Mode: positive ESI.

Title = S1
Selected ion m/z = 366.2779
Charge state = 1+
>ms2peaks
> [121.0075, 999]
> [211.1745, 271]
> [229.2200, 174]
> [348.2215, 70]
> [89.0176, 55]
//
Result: Ranked ion formulas (unconfirmed): C18H41NO4P+ (score 0.16, explains 39%). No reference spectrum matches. tR 810 s.

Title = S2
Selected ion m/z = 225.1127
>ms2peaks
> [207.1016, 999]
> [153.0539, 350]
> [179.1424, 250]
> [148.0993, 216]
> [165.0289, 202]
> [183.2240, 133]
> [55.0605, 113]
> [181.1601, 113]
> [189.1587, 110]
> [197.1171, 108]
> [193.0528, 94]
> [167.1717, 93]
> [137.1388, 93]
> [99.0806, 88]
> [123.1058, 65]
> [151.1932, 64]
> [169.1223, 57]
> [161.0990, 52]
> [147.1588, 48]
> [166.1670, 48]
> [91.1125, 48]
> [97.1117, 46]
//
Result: Likely formula C12H16O4 ([M+H]+, ion C12H17O4+). Confidence 0.75. tR 226 s.
Candidates for C12H16O4 [M+H]+, with the chance of each: Olivetolcarboxylic acid, CCCCCc1cc(O)cc(O)c1C(=O)O: 10% | Diplodiol, CCC1CCc2occ(CO)c(=O)c2C1O: 4% | not listed: 86%
Assigned peaks: 99.0806 C6H11O+ | 153.0539 C8H9O3+ | 169.1223 C10H17O2+ | 197.1171 C11H17O3+ | 207.1016 C12H15O3+

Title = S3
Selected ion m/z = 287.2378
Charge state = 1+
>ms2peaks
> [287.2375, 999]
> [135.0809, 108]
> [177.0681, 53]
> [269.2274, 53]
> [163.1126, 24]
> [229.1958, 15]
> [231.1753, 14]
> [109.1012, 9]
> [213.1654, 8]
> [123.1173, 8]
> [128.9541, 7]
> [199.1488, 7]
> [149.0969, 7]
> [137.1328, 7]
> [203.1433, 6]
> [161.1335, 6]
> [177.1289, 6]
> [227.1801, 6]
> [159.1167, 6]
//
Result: Likely formula C20H30O ([M+H]+, ion C20H31O+). Confidence 0.85. tR 591 s.
Assigned peaks: 109.1012 C8H13+ | 123.1173 C9H15+ | 135.0809 C9H11O+ | 137.1328 C10H17+ | 149.0969 C10H13O+ | 159.1167 C12H15+ | 161.1335 C12H17+ | 163.1126 C11H15O+ | 199.1488 C15H19+ | 203.1433 C14H19O+ | 227.1801 C17H23+ | 229.1958 C17H25+ | 231.1753 C16H23O+ | 269.2274 C20H29+ | 287.2375 C20H31O+ (precursor)

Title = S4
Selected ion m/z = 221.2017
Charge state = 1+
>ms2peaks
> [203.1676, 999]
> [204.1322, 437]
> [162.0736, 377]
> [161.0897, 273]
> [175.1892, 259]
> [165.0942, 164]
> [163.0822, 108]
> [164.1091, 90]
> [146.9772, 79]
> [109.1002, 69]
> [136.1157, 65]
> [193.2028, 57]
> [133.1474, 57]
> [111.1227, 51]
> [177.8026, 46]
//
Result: Tentative composition C14H25N2+. tR 1376 s.

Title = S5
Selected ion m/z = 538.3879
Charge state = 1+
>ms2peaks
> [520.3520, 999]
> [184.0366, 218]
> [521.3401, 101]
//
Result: Tentative composition C27H57NO7P+. Confidence 0.73. tR 606 s.
Assigned peaks: 184.0366 C4H11NO5P+

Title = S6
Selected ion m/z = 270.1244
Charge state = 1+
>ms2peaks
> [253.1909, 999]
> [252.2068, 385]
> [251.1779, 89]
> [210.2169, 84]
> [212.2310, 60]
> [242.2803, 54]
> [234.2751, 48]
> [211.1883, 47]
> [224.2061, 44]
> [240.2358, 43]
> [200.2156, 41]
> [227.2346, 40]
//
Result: The ion is C15H16N3O2+. A better scan would help confirm this. tR 194 s.

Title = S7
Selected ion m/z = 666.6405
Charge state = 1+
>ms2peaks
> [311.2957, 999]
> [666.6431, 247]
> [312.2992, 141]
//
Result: Tentative composition C42H84NO4+. Confidence 0.64. tR 1511 s.
Candidates for C42H84NO4 [M]+, with the chance of each: dimethylbis[2-(octadecanoyloxy)ethyl]azanium, CCCCCCCCCCCCCCCCCC(=O)OCC[N+](C)(C)CCOC(=O)CCCCCCCCCCCCCCCCC: 30% | not listed: 70%
Assigned peaks: 311.2957 C20H39O2+ | 666.6431 C42H84NO4+ (precursor)

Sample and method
Organism: Homo sapiens
Acquired on: LTQ Velos ETD
Preparation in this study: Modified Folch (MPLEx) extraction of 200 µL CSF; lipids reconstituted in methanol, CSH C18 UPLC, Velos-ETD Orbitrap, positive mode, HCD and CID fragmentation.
Method: lipidomics LC-MS/MS positive mode
Clinical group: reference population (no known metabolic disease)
Material: cerebrospinal fluid
Dataset: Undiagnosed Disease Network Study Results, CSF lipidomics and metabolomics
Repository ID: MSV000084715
